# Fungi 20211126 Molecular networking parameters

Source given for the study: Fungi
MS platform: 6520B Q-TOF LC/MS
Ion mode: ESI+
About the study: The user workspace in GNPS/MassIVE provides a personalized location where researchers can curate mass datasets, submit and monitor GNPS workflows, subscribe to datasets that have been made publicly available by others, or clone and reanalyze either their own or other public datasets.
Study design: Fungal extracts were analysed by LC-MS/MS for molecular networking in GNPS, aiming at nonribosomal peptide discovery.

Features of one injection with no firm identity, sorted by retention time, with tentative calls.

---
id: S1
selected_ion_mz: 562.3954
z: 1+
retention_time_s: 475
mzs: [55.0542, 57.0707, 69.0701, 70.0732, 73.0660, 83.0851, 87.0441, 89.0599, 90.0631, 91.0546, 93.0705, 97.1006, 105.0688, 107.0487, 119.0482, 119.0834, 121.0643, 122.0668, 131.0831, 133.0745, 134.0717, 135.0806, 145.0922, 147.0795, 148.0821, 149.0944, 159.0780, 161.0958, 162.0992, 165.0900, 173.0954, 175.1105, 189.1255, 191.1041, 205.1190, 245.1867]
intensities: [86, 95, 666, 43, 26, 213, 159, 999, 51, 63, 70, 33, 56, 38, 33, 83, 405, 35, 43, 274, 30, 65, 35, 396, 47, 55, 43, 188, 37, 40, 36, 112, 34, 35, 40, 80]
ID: Fragments with one fitting formula: 93.0705 C7H9+, 91.0546 C7H7+, 89.0599 C4H9O2+, 87.0441 C4H7O2+, 83.0851 C6H11+, 69.0701 C5H9+, 57.0707 C4H9+, 55.0542 C4H7+. Often a marker: 89.0599 (polyethylene glycol unit); isomers are possible. No confident formula. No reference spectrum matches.

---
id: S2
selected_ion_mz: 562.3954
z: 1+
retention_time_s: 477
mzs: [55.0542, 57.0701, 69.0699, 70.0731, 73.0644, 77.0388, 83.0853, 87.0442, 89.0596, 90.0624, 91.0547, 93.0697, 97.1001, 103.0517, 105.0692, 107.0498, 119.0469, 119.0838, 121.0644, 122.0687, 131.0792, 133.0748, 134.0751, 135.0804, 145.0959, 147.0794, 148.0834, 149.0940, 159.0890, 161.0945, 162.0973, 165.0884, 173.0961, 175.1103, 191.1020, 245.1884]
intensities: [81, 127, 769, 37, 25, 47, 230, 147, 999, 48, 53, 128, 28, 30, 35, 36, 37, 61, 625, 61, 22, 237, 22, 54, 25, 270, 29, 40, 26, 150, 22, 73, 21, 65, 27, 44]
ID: Fragments with one fitting formula: 93.0697 C7H9+, 91.0547 C7H7+, 89.0596 C4H9O2+, 87.0442 C4H7O2+, 83.0853 C6H11+, 69.0699 C5H9+, 57.0701 C4H9+, 55.0542 C4H7+. Often a marker: 89.0596 (polyethylene glycol unit); isomers are possible. No confident formula. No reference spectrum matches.

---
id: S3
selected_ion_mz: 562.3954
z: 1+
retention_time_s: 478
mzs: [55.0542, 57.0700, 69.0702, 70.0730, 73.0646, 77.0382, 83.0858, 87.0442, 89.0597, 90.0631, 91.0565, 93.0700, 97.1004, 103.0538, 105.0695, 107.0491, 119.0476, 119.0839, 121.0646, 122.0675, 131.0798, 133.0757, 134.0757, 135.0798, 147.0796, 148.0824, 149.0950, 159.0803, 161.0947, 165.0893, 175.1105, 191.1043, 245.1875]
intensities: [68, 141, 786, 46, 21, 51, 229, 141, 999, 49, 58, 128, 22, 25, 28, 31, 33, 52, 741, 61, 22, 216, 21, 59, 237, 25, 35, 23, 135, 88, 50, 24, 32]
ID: Fragments with one fitting formula: 133.0757 C8H9N2+, 93.0700 C7H9+, 89.0597 C4H9O2+, 87.0442 C4H7O2+, 83.0858 C6H11+, 77.0382 C6H5+, 69.0702 C5H9+, 57.0700 C4H9+, 55.0542 C4H7+. Often a marker: 89.0597 (polyethylene glycol unit); isomers are possible. No confident formula. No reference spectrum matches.

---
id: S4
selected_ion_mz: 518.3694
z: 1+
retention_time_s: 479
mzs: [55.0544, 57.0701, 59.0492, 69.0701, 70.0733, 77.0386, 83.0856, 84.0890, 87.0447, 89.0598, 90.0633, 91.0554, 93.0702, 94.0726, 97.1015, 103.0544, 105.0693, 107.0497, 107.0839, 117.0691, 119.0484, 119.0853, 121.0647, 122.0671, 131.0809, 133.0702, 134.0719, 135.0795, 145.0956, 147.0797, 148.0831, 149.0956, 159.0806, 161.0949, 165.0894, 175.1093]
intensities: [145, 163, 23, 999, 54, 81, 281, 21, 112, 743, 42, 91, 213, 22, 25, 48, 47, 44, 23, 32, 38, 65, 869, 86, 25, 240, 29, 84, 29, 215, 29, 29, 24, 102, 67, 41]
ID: Fragments with one fitting formula: 119.0853 C9H11+, 93.0702 C7H9+, 89.0598 C4H9O2+, 87.0447 C4H7O2+, 83.0856 C6H11+, 77.0386 C6H5+, 69.0701 C5H9+, 57.0701 C4H9+, 55.0544 C4H7+. Often a marker: 89.0598 (polyethylene glycol unit); isomers are possible. No confident formula. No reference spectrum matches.

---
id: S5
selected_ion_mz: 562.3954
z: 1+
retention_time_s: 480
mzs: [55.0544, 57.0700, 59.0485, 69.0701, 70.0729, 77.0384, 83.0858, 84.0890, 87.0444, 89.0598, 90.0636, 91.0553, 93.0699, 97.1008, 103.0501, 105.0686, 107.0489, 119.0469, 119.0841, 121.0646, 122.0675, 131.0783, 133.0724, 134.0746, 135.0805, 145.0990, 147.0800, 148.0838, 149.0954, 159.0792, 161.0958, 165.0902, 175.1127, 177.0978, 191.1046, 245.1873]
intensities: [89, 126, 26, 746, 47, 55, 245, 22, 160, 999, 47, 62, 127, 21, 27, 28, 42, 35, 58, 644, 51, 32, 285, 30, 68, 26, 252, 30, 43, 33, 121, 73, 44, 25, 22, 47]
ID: Fragments with one fitting formula: 93.0699 C7H9+, 91.0553 C7H7+, 89.0598 C4H9O2+, 87.0444 C4H7O2+, 83.0858 C6H11+, 77.0384 C6H5+, 69.0701 C5H9+, 57.0700 C4H9+, 55.0544 C4H7+. Often a marker: 89.0598 (polyethylene glycol unit); isomers are possible. Tentative formulas, best first: C29H56NO9+ (score 0.23, explains 89%). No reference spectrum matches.

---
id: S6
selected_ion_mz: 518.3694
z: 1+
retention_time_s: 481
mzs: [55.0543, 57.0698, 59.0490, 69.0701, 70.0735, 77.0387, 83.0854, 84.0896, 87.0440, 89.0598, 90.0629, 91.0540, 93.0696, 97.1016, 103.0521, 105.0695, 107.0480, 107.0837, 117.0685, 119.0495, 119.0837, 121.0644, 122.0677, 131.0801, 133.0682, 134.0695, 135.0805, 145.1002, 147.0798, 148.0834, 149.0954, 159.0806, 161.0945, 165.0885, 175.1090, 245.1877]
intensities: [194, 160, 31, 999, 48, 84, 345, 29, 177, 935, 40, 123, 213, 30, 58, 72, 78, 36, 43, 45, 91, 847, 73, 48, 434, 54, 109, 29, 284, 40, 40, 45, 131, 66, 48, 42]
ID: Fragments with one fitting formula: 105.0695 C8H9+, 93.0696 C7H9+, 91.0540 C7H7+, 89.0598 C4H9O2+, 87.0440 C4H7O2+, 83.0854 C6H11+, 77.0387 C6H5+, 69.0701 C5H9+, 57.0698 C4H9+, 55.0543 C4H7+. Often a marker: 89.0598 (polyethylene glycol unit); isomers are possible. No confident formula. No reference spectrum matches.

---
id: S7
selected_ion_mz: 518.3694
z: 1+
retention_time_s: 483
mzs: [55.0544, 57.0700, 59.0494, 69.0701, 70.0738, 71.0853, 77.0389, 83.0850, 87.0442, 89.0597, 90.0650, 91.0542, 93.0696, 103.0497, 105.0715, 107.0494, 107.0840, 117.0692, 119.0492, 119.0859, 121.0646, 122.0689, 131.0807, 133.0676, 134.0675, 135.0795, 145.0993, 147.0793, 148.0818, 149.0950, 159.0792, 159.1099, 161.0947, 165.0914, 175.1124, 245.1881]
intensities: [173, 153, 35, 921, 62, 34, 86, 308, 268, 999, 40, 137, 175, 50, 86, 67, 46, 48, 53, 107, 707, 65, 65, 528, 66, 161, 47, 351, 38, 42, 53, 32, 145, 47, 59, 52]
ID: Fragments with one fitting formula: 131.0807 C5H11N2O2+, 119.0859 C9H11+, 103.0497 C3H7N2O2+, 93.0696 C7H9+, 91.0542 C7H7+, 89.0597 C4H9O2+, 87.0442 C4H7O2+, 83.0850 C6H11+, 77.0389 C6H5+, 69.0701 C5H9+, 57.0700 C4H9+, 55.0544 C4H7+. Often a marker: 89.0597 (polyethylene glycol unit); isomers are possible. No confident formula. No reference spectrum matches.

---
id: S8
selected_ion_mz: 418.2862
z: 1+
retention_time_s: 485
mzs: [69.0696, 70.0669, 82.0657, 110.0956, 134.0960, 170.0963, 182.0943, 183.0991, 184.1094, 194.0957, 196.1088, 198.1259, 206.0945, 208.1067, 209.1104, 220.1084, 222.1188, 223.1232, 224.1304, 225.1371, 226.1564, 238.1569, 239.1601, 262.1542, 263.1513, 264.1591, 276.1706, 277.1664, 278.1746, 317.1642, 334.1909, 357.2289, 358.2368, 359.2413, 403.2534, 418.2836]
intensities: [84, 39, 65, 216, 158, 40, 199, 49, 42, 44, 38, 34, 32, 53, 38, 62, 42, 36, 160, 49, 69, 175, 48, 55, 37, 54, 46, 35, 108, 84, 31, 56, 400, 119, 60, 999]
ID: Fragments with one fitting formula: 170.0963 C12H12N+, 134.0960 C9H12N+, 82.0657 C5H8N+, 69.0696 C5H9+. No confident formula. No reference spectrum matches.

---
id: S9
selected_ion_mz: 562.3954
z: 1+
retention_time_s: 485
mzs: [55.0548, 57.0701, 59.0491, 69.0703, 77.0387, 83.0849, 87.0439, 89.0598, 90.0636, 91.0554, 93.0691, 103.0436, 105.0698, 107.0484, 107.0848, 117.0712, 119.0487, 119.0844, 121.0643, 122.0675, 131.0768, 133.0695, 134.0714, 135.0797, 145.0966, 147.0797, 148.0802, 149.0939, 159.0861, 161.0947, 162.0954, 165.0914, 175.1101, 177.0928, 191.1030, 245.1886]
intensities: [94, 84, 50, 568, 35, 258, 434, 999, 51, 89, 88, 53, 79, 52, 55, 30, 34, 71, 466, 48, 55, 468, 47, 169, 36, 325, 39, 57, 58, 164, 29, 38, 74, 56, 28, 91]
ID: Fragments with one fitting formula: 105.0698 C8H9+, 89.0598 C4H9O2+, 87.0439 C4H7O2+, 83.0849 C6H11+, 69.0703 C5H9+, 57.0701 C4H9+, 55.0548 C4H7+. Often a marker: 89.0598 (polyethylene glycol unit); isomers are possible. No confident formula. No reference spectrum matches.

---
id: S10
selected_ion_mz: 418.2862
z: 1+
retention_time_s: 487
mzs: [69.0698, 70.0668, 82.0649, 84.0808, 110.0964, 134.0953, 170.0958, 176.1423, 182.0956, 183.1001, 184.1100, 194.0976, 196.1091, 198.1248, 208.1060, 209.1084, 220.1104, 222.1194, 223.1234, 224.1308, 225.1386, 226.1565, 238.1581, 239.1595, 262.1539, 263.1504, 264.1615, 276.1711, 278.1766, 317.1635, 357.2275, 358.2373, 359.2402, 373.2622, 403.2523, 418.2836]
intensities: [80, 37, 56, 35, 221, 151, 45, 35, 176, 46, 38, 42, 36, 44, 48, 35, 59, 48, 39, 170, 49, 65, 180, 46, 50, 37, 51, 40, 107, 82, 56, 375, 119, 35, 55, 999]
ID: Fragments with one fitting formula: 110.0964 C7H12N+, 84.0808 C5H10N+, 82.0649 C5H8N+, 69.0698 C5H9+. No confident formula. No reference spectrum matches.

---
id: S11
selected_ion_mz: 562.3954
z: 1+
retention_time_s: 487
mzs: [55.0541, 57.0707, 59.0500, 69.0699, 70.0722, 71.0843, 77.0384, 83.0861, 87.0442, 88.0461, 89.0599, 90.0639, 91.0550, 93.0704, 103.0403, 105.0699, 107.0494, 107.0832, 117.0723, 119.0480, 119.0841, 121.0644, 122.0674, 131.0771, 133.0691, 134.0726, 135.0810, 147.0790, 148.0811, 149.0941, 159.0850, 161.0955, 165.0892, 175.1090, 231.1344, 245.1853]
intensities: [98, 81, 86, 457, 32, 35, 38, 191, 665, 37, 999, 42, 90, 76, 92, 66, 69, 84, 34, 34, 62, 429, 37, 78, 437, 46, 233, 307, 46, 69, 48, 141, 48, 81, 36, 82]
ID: Fragments with one fitting formula: 135.0810 C9H11O+, 105.0699 C8H9+, 93.0704 C7H9+, 91.0550 C7H7+, 89.0599 C4H9O2+, 87.0442 C4H7O2+, 83.0861 C6H11+, 69.0699 C5H9+, 59.0500 C3H7O+, 57.0707 C4H9+, 55.0541 C4H7+. Often a marker: 89.0599 (polyethylene glycol unit); isomers are possible. No confident formula. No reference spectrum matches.

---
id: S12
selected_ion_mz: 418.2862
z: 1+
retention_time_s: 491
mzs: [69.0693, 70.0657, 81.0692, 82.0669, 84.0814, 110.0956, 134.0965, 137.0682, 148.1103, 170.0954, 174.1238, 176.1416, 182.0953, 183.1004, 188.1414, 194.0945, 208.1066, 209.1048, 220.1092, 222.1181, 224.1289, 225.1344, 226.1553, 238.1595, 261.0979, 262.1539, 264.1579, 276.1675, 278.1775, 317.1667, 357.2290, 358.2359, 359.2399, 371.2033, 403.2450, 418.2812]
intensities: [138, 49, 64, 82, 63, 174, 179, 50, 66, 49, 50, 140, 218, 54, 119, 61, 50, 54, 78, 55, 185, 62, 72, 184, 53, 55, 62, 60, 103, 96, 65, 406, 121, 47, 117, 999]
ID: Fragments with one fitting formula: 134.0965 C9H12N+, 84.0814 C5H10N+, 70.0657 C4H8N+, 69.0693 C5H9+. Often a marker: 84.0814 (lysine or pipecolate immonium); isomers are possible. No confident formula. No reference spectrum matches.

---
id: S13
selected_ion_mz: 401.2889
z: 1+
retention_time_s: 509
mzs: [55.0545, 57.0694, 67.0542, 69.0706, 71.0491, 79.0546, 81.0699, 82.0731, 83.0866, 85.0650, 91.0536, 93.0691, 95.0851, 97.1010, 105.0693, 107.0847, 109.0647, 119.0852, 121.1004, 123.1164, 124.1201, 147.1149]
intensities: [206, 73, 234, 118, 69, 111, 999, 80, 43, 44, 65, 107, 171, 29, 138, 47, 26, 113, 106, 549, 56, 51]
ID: Tentative composition C22H41O6+. Estimated probability 0.53.
Annotated peaks: 55.0545 = C4H7+; 57.0694 = C4H9+; 67.0542 = C5H7+; 69.0706 = C5H9+; 71.0491 = C4H7O+; 79.0546 = C6H7+; 81.0699 = C6H9+; 83.0866 = C6H11+; 85.0650 = C5H9O+; 91.0536 = C7H7+; 93.0691 = C7H9+; 95.0851 = C7H11+; 105.0693 = C8H9+; 107.0847 = C8H11+; 119.0852 = C9H11+; 121.1004 = C9H13+; 123.1164 = C9H15+

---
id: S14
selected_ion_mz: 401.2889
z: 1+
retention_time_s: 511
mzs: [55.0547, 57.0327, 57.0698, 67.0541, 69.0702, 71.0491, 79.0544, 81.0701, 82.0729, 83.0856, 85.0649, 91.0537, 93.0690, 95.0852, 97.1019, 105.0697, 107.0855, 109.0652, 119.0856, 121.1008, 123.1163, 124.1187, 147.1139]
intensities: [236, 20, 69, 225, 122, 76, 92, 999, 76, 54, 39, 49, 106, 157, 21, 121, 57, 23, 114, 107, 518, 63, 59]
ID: Tentative composition C22H41O6+. Estimated probability 0.53.
Annotated peaks: 55.0547 = C4H7+; 57.0698 = C4H9+; 67.0541 = C5H7+; 69.0702 = C5H9+; 71.0491 = C4H7O+; 79.0544 = C6H7+; 81.0701 = C6H9+; 83.0856 = C6H11+; 91.0537 = C7H7+; 93.0690 = C7H9+; 95.0852 = C7H11+; 105.0697 = C8H9+; 107.0855 = C8H11+; 119.0856 = C9H11+; 121.1008 = C9H13+; 123.1163 = C9H15+

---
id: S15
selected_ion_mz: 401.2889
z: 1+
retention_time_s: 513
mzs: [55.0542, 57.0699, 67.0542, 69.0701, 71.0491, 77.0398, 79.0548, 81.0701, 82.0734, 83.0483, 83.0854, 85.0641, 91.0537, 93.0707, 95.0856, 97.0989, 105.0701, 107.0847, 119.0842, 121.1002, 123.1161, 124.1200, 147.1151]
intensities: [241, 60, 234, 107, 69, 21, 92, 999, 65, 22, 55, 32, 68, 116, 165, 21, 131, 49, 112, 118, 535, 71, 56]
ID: Tentative composition C22H41O6+. Estimated probability 0.53.
Annotated peaks: 55.0542 = C4H7+; 57.0699 = C4H9+; 67.0542 = C5H7+; 69.0701 = C5H9+; 71.0491 = C4H7O+; 79.0548 = C6H7+; 81.0701 = C6H9+; 83.0854 = C6H11+; 91.0537 = C7H7+; 93.0707 = C7H9+; 95.0856 = C7H11+; 105.0701 = C8H9+; 107.0847 = C8H11+; 119.0842 = C9H11+; 121.1002 = C9H13+; 123.1161 = C9H15+

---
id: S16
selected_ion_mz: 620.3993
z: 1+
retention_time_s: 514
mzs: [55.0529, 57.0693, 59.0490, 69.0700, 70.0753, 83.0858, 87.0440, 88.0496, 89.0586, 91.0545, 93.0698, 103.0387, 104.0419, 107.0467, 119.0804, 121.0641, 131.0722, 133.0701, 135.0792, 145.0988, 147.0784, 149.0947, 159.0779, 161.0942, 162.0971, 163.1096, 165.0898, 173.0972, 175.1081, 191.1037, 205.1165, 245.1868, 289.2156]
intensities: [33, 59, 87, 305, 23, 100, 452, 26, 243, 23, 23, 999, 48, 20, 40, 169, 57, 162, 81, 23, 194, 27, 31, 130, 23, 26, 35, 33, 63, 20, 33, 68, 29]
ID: Likely formula C31H54O11 ([M+NH4]+, ion C31H58NO11+). This scan alone may not settle the call. Estimated probability 0.84.
Annotated peaks: 57.0693 = C4H9+; 59.0490 = C3H7O+; 69.0700 = C5H9+; 83.0858 = C6H11+; 87.0440 = C4H7O2+; 89.0586 = C4H9O2+; 103.0387 = C4H7O3+; 121.0641 = C8H9O+; 135.0792 = C9H11O+
